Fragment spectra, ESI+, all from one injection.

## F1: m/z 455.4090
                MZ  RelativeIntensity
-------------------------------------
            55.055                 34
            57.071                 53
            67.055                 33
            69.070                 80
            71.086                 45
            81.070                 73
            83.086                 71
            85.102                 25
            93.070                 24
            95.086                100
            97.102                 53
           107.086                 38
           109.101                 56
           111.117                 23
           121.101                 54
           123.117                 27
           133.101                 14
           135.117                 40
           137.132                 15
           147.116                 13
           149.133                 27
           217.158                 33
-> Small ions: 149.133 C11H17+, 137.132 C10H17+, 135.117 C10H15+, 133.101 C10H13+, 123.117 C9H15+, 121.101 C9H13+, 111.117 C8H15+, 109.101 C8H13+, 107.086 C8H11+, 97.102 C7H13+, 95.086 C7H11+, 93.070 C7H9+, 85.102 C6H13+, 83.086 C6H11+, 81.070 C6H9+, 71.086 C5H11+, 67.055 C5H7+. No confident formula. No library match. Retention 8.1 min.

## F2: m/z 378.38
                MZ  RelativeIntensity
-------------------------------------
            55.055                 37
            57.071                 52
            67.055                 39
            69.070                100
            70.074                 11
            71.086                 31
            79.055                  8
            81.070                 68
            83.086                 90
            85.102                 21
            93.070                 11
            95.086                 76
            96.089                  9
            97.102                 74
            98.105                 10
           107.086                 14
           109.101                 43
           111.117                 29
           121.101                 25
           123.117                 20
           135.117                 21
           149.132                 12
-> Small ions: 135.117 C10H15+, 123.117 C9H15+, 121.101 C9H13+, 111.117 C8H15+, 109.101 C8H13+, 107.086 C8H11+, 97.102 C7H13+, 95.086 C7H11+, 93.070 C7H9+, 85.102 C6H13+, 83.086 C6H11+, 81.070 C6H9+, 79.055 C6H7+, 71.086 C5H11+, 69.070 C5H9+. No confident formula. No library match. Retention 8.6 min.

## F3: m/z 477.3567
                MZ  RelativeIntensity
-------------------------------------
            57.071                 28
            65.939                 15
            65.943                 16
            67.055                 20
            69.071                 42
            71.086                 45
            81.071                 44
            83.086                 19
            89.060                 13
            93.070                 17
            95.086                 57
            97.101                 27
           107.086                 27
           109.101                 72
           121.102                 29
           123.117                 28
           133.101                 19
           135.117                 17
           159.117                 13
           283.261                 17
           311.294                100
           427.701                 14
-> Small ions: 159.117 C12H15+, 135.117 C10H15+, 133.101 C10H13+, 123.117 C9H15+, 121.102 C9H13+, 109.101 C8H13+, 107.086 C8H11+, 97.101 C7H13+, 95.086 C7H11+, 93.070 C7H9+, 89.060 C4H9O2+, 83.086 C6H11+, 71.086 C5H11+, 67.055 C5H7+. No confident formula. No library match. Retention 8.1 min.

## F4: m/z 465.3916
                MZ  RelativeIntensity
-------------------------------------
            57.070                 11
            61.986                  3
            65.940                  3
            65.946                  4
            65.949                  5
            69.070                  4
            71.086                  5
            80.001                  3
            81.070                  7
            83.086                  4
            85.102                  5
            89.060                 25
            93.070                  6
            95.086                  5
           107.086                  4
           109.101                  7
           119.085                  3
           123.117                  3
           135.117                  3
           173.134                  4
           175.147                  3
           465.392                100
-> Small ions: 135.117 C10H15+, 123.117 C9H15+, 119.085 C9H11+, 109.101 C8H13+, 107.086 C8H11+, 95.086 C7H11+, 93.070 C7H9+, 89.060 C4H9O2+, 85.102 C6H13+, 83.086 C6H11+, 81.070 C6H9+, 71.086 C5H11+, 69.070 C5H9+. Often a marker: 89.060 (polyethylene glycol unit); isomers are possible. No confident formula. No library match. Retention 8.5 min.

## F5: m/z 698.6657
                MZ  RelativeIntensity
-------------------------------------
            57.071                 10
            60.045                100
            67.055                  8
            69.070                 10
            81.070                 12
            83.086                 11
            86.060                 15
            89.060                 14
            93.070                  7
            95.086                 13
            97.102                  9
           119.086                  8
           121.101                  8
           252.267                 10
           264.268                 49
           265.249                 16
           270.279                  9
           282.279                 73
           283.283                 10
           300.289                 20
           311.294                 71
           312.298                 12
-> Small ions: 121.101 C9H13+, 119.086 C9H11+, 97.102 C7H13+, 95.086 C7H11+, 93.070 C7H9+, 89.060 C4H9O2+, 86.060 C4H8NO+, 83.086 C6H11+, 81.070 C6H9+, 69.070 C5H9+, 67.055 C5H7+. No confident formula. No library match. Retention 8.8 min.

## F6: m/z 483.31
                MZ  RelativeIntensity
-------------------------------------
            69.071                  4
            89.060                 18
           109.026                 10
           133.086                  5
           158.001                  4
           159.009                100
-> Small ions: 133.086 C6H13O3+, 89.060 C4H9O2+. Often a marker: 89.060 (polyethylene glycol unit); isomers are possible. No confident formula. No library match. Retention 8.4 min.

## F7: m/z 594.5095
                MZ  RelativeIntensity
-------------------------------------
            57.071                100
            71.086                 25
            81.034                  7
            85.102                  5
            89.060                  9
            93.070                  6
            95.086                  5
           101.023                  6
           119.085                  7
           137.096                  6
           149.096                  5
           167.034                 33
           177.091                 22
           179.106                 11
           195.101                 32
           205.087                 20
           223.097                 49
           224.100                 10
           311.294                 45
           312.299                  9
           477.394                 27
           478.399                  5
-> Small ions: 149.096 C10H13O+, 137.096 C9H13O+, 101.023 C4H5O3+, 93.070 C7H9+, 81.034 C5H5O+. No confident formula. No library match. Retention 9.5 min.

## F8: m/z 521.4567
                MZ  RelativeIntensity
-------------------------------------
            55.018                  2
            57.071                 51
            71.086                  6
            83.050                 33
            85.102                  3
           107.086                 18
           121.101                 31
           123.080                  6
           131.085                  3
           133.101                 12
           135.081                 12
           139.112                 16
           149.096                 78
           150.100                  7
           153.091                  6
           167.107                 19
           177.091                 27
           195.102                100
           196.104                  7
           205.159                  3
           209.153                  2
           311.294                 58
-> Small ions: 149.096 C10H13O+, 139.112 C9H15O+, 135.081 C9H11O+, 123.080 C8H11O+, 121.101 C9H13+, 107.086 C8H11+, 83.050 C5H7O+, 71.086 C5H11+. No confident formula. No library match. Retention 9.8 min.

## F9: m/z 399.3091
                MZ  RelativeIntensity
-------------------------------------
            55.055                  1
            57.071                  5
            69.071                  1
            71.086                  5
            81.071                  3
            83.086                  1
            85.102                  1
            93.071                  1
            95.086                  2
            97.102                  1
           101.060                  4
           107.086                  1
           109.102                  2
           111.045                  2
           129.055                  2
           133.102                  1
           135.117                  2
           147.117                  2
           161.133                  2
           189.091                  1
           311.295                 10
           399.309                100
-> Small ions: 161.133 C12H17+, 147.117 C11H15+, 135.117 C10H15+, 133.102 C10H13+, 129.055 C6H9O3+, 109.102 C8H13+, 107.086 C8H11+, 101.060 C5H9O2+, 97.102 C7H13+, 95.086 C7H11+, 85.102 C6H13+. No confident formula. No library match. Retention 8.7 min.

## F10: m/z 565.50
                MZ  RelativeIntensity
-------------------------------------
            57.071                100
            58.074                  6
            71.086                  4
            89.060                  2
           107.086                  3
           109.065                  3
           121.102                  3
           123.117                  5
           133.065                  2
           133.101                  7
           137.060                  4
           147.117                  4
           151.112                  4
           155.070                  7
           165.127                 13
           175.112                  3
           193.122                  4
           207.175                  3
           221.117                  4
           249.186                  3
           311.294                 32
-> Small ions: 165.127 C11H17O+, 155.070 C8H11O3+, 133.101 C10H13+, 123.117 C9H15+. No confident formula. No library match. Retention 9.3 min.

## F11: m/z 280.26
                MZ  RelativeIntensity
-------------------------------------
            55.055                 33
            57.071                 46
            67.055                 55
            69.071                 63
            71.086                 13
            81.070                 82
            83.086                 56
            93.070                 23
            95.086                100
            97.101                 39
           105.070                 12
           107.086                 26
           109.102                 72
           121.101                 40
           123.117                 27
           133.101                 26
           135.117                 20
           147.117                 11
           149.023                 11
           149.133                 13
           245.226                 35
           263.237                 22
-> Small ions: 71.086 C5H11+. No confident formula. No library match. Retention 8.9 min.

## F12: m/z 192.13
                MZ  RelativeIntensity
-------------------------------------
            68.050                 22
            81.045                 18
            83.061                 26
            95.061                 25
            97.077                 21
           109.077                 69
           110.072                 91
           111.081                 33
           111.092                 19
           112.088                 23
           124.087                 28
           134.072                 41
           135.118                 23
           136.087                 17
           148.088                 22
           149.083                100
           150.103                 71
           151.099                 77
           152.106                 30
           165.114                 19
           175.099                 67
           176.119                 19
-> No confident formula. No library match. Retention 8.8 min.

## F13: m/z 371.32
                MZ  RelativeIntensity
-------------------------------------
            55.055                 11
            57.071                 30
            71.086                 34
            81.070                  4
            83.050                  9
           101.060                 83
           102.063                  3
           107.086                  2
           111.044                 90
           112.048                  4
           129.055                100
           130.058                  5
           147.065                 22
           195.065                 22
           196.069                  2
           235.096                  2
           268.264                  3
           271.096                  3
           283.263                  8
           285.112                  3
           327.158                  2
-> Small ions: 129.055 C6H9O3+, 111.044 C6H7O2+, 101.060 C5H9O2+, 83.050 C5H7O+, 71.086 C5H11+. No confident formula. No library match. Retention 8.3 min.

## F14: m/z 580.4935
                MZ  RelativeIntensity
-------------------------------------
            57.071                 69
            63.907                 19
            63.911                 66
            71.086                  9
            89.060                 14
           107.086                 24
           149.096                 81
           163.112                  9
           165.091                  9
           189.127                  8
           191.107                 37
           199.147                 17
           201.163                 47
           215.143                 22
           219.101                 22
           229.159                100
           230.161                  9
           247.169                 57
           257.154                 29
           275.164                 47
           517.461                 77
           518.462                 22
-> Small ions: 107.086 C8H11+, 89.060 C4H9O2+, 71.086 C5H11+. No confident formula. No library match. Retention 9.7 min.

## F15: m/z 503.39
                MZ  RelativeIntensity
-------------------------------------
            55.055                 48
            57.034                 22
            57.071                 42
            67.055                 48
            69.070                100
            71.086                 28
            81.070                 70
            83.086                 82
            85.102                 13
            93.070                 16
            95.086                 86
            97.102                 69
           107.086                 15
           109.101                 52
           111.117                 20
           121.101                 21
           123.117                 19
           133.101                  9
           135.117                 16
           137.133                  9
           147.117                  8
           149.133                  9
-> Small ions: 149.133 C11H17+, 147.117 C11H15+, 137.133 C10H17+, 133.101 C10H13+, 123.117 C9H15+, 121.101 C9H13+, 111.117 C8H15+, 109.101 C8H13+, 107.086 C8H11+, 97.102 C7H13+, 95.086 C7H11+, 93.070 C7H9+, 85.102 C6H13+, 83.086 C6H11+, 81.070 C6H9+, 71.086 C5H11+, 67.055 C5H7+. No confident formula. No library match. Retention 8.2 min.

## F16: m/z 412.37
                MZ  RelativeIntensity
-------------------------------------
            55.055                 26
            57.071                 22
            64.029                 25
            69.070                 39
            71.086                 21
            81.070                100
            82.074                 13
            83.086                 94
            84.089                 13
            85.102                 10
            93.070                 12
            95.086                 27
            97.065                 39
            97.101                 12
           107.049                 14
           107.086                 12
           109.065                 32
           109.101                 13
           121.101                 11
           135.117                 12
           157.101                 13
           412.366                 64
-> Small ions: 157.101 C12H13+, 135.117 C10H15+, 121.101 C9H13+, 109.101 C8H13+, 109.065 C7H9O+, 107.086 C8H11+, 107.049 C7H7O+, 97.101 C7H13+, 97.065 C6H9O+, 95.086 C7H11+, 93.070 C7H9+, 85.102 C6H13+, 83.086 C6H11+, 81.070 C6H9+, 71.086 C5H11+, 69.070 C5H9+. No confident formula. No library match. Retention 9.8 min.

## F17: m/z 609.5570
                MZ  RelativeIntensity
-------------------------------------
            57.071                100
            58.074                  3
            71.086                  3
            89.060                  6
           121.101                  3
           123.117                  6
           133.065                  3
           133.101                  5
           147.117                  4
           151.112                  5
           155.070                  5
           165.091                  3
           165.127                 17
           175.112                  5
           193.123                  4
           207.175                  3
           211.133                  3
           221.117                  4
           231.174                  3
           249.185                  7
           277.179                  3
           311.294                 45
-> Small ions: 165.127 C11H17O+, 133.101 C10H13+, 123.117 C9H15+, 89.060 C4H9O2+. No confident formula. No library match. Retention 9.3 min.

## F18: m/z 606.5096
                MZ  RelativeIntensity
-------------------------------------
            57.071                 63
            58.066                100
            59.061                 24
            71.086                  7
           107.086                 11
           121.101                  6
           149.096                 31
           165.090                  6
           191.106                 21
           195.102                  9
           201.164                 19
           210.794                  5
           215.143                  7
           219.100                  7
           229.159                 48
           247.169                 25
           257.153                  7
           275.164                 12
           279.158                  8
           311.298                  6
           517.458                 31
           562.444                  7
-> Small ions: 149.096 C10H13O+, 121.101 C9H13+, 107.086 C8H11+. No confident formula. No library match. Retention 9.6 min.

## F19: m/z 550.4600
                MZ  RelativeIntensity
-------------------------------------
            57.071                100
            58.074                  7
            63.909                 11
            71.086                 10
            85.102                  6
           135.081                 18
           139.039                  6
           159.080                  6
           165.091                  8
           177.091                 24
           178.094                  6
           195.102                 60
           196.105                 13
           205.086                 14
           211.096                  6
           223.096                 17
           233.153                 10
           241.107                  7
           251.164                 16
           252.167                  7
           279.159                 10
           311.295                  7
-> Small ions: 139.039 C7H7O3+, 135.081 C9H11O+, 85.102 C6H13+, 71.086 C5H11+. No confident formula. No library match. Retention 9.7 min.

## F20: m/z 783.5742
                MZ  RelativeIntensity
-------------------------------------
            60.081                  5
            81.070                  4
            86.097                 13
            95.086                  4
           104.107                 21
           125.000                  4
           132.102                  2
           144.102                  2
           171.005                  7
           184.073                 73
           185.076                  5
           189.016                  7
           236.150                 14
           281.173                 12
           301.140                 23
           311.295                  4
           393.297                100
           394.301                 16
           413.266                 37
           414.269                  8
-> Small ions: 104.107 C5H14NO+, 86.097 C5H12N+. Often a marker: 104.107 (choline); isomers are possible. No confident formula. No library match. Retention 8.3 min.

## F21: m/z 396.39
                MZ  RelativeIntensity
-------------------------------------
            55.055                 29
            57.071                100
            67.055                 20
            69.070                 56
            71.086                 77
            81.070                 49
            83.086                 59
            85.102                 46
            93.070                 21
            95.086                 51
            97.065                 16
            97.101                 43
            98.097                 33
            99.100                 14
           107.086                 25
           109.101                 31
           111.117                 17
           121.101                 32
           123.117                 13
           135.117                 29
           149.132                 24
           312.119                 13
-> Small ions: 149.132 C11H17+, 135.117 C10H15+, 123.117 C9H15+, 121.101 C9H13+, 111.117 C8H15+, 109.101 C8H13+, 107.086 C8H11+, 98.097 C6H12N+, 97.101 C7H13+, 97.065 C6H9O+, 95.086 C7H11+, 93.070 C7H9+, 85.102 C6H13+, 83.086 C6H11+, 81.070 C6H9+, 71.086 C5H11+, 69.070 C5H9+, 67.055 C5H7+. No confident formula. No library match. Retention 8.5 min.

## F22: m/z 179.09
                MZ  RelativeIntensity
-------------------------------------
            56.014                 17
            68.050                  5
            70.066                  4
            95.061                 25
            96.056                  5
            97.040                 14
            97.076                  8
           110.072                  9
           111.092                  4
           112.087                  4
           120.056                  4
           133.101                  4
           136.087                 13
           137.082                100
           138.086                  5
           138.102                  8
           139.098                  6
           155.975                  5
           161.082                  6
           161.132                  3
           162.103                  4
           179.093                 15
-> Small ions: 139.098 C6H11N4+, 137.082 C6H9N4+, 110.072 C5H8N3+, 97.076 C5H9N2+, 97.040 C4H5N2O+, 96.056 C4H6N3+, 95.061 C5H7N2+. No confident formula. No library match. Retention 8.2 min.

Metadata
Organism: Euphorbiaceae
MS platform: Q-Exactive Plus
Preparation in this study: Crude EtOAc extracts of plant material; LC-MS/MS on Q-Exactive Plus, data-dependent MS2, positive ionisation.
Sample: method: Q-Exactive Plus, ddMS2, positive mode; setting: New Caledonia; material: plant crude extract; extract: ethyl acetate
Data set: New Caledonian Euphorbiaceae part2
